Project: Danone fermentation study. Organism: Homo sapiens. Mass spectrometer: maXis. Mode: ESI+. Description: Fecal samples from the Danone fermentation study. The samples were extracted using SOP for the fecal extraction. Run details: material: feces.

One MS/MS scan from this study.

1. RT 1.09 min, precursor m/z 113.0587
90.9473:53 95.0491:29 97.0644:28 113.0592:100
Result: Ion C6H9O2+, likely [M+H]+ of C6H8O2; structure open.
